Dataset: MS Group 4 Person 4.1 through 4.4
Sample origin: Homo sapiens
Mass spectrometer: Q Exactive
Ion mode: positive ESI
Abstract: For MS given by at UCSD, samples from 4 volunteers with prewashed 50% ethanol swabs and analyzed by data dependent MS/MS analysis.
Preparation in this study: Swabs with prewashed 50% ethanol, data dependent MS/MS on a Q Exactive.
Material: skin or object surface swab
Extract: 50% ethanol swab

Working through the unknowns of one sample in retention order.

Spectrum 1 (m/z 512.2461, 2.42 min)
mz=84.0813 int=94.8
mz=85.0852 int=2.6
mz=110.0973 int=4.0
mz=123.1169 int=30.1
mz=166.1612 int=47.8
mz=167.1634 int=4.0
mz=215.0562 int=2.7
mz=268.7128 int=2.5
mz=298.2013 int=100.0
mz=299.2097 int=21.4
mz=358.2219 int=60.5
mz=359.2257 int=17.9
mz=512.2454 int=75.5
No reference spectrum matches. Ranked ion formulas (unconfirmed): C29H38NO5S+ 0.31. Fragments with one fitting formula: 123.1169 C9H15+, 84.0813 C5H10N+. Often a marker: 84.0813 (lysine or pipecolate immonium); isomers are possible.

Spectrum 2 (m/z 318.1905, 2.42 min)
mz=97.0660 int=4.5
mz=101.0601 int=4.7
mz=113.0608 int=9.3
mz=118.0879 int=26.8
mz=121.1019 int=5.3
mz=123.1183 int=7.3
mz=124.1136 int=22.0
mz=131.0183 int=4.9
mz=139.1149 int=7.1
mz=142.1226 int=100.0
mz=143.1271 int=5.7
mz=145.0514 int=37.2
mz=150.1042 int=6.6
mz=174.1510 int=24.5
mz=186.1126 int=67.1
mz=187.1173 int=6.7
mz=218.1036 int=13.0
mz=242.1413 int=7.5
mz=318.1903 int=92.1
Tentative composition C15H28NO6+. This ion alone may not settle the call.
Annotated peaks: 97.0660 = C6H9O+; 101.0601 = C5H9O2+; 113.0608 = C6H9O2+; 121.1019 = C9H13+ (C6H15NO6 lost); 186.1126 = C9H16NO3+ (C6H12O3 lost); 218.1036 = C9H16NO5+ (C6H12O lost); 318.1903 = C15H28NO6+ precursor

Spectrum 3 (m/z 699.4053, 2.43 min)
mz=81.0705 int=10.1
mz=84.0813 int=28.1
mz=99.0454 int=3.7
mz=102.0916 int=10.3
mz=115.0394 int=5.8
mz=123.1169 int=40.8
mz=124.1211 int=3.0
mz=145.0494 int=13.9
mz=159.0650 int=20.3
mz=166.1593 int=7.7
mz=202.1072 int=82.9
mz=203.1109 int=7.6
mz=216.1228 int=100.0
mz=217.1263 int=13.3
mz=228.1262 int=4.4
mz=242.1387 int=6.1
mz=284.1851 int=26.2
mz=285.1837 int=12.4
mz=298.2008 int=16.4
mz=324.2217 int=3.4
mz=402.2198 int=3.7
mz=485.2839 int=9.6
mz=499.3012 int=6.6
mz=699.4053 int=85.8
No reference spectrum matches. Formula: undetermined. Fragments with one fitting formula: 166.1593 C11H20N+, 123.1169 C9H15+, 115.0394 C5H7O3+, 102.0916 C5H12NO+, 84.0813 C5H10N+, 81.0705 C6H9+. Often a marker: 84.0813 (lysine or pipecolate immonium); isomers are possible.

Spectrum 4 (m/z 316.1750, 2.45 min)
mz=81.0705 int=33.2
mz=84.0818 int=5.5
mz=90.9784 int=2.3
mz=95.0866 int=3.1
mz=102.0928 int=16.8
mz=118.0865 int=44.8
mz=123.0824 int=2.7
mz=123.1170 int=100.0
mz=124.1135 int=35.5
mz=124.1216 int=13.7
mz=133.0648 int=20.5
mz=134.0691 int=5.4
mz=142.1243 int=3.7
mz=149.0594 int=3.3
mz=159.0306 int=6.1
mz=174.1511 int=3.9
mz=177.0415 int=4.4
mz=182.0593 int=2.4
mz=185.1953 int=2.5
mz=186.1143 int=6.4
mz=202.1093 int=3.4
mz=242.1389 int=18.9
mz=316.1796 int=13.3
Tentative composition C15H26NO6+.
Annotated peaks: 81.0705 = C6H9+; 123.1170 = C9H15+ (C6H11NO6 lost); 133.0648 = C9H9O+ (C6H17NO5 lost); 242.1389 = C12H20NO4+ (C3H6O2 lost); 316.1796 = C15H26NO6+ precursor

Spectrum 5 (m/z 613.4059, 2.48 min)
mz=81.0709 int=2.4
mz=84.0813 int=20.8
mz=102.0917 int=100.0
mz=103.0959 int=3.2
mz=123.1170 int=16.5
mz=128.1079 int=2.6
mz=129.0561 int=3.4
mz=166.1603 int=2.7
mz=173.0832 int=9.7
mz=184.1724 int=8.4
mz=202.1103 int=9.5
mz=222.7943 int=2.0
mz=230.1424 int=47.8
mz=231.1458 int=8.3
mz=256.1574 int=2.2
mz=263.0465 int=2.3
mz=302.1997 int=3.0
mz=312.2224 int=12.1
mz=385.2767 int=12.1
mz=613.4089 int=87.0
Likely formula C32H56N2O9 ([M+H]+, ion C32H57N2O9+). Likely class: Carboxylic acids and derivatives.
Chance of each structure for C32H56N2O9 [M+H]+: CCOC(=O)CCC(=O)OCCN1C(C)(C)CC(OC(=O)CCC(=O)OC2CC(C)(C)N(CCO)C(C)(C)C2)CC1(C)C (in silico), p=0.16; other, p=0.84
Annotated peaks: 84.0813 = C5H10N+; 102.0917 = C5H12NO+; 123.1170 = C9H15+; 230.1424 = C14H18N2O+•; 613.4089 = C32H57N2O9+ precursor

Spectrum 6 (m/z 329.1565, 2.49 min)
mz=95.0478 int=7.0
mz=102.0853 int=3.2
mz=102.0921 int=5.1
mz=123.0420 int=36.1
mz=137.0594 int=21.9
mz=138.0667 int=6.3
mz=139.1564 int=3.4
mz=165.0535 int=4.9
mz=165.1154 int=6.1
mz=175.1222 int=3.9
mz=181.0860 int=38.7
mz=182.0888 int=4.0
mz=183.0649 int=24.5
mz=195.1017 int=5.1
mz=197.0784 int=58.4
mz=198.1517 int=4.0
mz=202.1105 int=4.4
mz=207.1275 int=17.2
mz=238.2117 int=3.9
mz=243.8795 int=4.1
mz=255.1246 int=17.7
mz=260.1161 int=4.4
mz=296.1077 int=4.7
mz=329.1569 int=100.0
Likely formula C14H26O7 ([M+Na]+, ion C14H26NaO7+). This scan alone may not settle the call.
Annotated peaks: 95.0478 = C4H8NaO+; 123.0420 = C5H8NaO2+; 137.0594 = C8H9O2+ (C6H17NaO5 lost); 165.0535 = C7H10NaO3+ (C7H16O4 lost); 195.1017 = C11H15O3+ (C3H11NaO4 lost); 197.0784 = C8H14NaO4+ (C6H12O3 lost); 329.1569 = C14H26NaO7+ precursor

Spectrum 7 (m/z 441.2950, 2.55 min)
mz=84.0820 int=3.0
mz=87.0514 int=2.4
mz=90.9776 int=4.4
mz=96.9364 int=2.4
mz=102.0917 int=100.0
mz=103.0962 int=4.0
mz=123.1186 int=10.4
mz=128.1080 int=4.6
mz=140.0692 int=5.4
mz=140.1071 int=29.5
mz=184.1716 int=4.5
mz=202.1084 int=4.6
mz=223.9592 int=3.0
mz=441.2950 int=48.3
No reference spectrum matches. Ranked ion formulas (unconfirmed): C23H41N2O6+ 0.20. Fragments with one fitting formula: 102.0917 C5H12NO+.

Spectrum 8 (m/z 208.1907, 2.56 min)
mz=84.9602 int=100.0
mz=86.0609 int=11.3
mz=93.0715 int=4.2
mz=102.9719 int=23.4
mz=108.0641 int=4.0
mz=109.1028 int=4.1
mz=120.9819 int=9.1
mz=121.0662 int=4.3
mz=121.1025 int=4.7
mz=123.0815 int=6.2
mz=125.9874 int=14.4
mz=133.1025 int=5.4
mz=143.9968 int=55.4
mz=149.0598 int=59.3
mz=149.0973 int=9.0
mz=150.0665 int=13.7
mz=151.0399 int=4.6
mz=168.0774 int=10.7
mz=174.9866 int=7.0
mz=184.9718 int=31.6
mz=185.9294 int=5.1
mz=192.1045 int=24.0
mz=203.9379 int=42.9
Tentative composition C10H26NO3+. The call may need more than this one scan. Much of the strong signal is not assigned to this ion.

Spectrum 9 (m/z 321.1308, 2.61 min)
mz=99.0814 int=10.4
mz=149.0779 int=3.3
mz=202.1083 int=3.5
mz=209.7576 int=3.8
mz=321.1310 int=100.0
Tentative composition C15H22NaO6+.

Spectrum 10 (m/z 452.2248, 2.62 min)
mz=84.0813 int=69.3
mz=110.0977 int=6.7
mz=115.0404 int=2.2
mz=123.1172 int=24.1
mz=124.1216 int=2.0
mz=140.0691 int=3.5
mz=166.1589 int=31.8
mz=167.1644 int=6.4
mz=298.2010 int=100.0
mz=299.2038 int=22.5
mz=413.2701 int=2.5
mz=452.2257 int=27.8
Tentatively COC(=O)CCC(=O)OCCN1C(C)(C)CC(OC(=O)CCC(=O)OC)CC1(C)C (C21H35NO8, [M+Na]+).
Chance of each structure for C21H35NO8 [M+Na]+: COC(=O)CCC(=O)OCCN1C(C)(C)CC(OC(=O)CCC(=O)OC)CC1(C)C, p=0.52; other, p=0.48
Annotated peaks: 84.0813 = C5H10N+; 110.0977 = C7H12N+; 123.1172 = C9H15+; 166.1589 = C11H20N+; 452.2257 = C21H35NNaO8+ precursor

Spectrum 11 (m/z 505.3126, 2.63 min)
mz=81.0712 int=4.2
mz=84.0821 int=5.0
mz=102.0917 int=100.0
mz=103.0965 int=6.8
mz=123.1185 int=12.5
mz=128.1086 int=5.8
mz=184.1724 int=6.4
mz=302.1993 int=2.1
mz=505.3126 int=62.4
Tentative composition C22H47O12+. What was isolated is the M+2 isotope of that ion.

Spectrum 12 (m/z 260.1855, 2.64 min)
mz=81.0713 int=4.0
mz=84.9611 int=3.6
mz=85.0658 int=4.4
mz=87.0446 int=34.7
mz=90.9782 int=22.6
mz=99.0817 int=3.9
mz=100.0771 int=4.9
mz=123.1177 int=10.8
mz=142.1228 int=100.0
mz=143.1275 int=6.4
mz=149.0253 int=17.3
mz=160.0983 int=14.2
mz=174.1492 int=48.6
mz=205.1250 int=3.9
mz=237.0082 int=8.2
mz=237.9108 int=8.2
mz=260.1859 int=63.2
Tentative composition C13H26NO4+.
Annotated peaks: 85.0658 = C5H9O+ (C8H17NO3 lost); 87.0446 = C4H7O2+ (C9H19NO2 lost); 123.1177 = C9H15+ (C4H11NO4 lost); 142.1228 = C8H16NO+ (C5H10O3 lost); 174.1492 = C9H20NO2+ (C4H6O2 lost); 260.1859 = C13H26NO4+ precursor

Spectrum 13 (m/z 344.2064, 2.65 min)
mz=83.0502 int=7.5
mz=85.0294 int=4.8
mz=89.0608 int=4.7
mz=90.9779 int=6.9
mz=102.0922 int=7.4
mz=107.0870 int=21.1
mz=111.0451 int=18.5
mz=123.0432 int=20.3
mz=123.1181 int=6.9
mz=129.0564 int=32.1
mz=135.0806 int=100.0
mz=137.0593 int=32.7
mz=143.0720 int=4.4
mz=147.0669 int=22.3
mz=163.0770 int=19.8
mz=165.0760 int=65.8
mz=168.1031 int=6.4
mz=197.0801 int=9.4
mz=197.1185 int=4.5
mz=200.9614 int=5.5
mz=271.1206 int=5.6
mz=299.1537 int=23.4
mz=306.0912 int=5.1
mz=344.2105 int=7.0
Likely formula C17H26O6 ([M+NH4]+, ion C17H30NO6+). This scan alone may not settle the call.
Annotated peaks: 83.0502 = C5H7O+; 85.0294 = C4H5O2+; 89.0608 = C4H9O2+; 111.0451 = C6H7O2+; 123.1181 = C9H15+; 135.0806 = C9H11O+; 137.0593 = C8H9O2+; 165.0760 = C6H13O5+ (C11H17NO lost); 168.1031 = C9H14NO2+ (C8H16O4 lost); 197.1185 = C11H17O3+ (C6H13NO3 lost); 344.2105 = C17H30NO6+ precursor

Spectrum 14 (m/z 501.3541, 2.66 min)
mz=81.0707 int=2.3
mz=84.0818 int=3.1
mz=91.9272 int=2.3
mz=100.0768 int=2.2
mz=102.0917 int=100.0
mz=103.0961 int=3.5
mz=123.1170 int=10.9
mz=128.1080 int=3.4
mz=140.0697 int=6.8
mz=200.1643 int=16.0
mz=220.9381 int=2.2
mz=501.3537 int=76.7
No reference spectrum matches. Ranked ion formulas (unconfirmed): C26H49N2O7+ 0.13. Fragments with one fitting formula: 123.1170 C9H15+, 102.0917 C5H12NO+.

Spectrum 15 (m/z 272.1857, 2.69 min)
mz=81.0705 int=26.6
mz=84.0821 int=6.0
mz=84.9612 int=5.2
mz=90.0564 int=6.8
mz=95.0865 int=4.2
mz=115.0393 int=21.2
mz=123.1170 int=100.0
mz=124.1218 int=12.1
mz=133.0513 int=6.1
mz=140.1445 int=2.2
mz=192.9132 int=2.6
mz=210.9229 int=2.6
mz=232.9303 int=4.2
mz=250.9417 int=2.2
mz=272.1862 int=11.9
Tentative composition C14H26NO4+. This ion alone may not settle the call.
Annotated peaks: 81.0705 = C6H9+ (C8H17NO4 lost); 95.0865 = C7H11+ (C7H15NO4 lost); 115.0393 = C5H7O3+ (C9H19NO lost); 123.1170 = C9H15+ (C5H11NO4 lost); 272.1862 = C14H26NO4+ precursor

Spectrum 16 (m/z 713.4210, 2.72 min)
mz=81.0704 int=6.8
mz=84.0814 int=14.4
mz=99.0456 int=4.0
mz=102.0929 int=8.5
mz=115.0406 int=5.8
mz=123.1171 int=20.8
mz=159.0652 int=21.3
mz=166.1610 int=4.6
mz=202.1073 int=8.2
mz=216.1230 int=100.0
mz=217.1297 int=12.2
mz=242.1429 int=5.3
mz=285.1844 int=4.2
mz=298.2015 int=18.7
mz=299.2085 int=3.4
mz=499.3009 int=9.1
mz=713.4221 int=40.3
Tentative composition C36H61N2O12+.
Annotated peaks: 81.0704 = C6H9+; 84.0814 = C5H10N+; 123.1171 = C9H15+; 159.0652 = C7H11O4+; 202.1073 = C9H16NO4+; 216.1230 = C10H18NO4+; 285.1844 = C19H25O2+; 298.2015 = C16H28NO4+; 499.3009 = C25H43N2O8+; 713.4221 = C36H61N2O12+ precursor

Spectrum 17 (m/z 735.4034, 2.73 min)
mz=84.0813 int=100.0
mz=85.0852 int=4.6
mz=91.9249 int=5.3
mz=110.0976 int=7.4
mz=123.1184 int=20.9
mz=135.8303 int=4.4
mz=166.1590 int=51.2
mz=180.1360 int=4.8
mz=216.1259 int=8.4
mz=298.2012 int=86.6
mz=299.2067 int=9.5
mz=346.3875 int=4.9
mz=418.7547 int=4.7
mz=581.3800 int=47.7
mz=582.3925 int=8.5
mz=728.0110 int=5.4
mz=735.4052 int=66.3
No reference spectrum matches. Formula: undetermined. Fragments with one fitting formula: 166.1590 C11H20N+, 84.0813 C5H10N+. Often a marker: 84.0813 (lysine or pipecolate immonium); isomers are possible.

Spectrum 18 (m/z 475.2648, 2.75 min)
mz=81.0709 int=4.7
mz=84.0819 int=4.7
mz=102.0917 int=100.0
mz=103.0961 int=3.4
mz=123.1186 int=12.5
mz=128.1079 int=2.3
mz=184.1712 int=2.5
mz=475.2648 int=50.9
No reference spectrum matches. Ranked ion formulas (unconfirmed): C22H39N2O9+ 0.09. Fragments with one fitting formula: 102.0917 C5H12NO+.

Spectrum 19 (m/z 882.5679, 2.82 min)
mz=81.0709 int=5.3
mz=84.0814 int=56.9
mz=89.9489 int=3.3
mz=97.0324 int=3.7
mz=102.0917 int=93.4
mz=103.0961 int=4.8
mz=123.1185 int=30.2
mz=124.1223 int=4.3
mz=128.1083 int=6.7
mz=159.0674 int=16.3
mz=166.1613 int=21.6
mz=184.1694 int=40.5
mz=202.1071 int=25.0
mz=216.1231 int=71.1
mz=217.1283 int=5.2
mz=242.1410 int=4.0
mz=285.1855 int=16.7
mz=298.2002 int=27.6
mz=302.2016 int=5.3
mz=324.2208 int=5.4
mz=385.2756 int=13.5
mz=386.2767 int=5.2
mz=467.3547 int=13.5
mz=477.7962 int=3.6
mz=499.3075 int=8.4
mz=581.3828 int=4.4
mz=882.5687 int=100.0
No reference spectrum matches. Formula: undetermined. Fragments with one fitting formula: 102.0917 C5H12NO+, 84.0814 C5H10N+, 81.0709 C6H9+. Often a marker: 84.0814 (lysine or pipecolate immonium); isomers are possible.
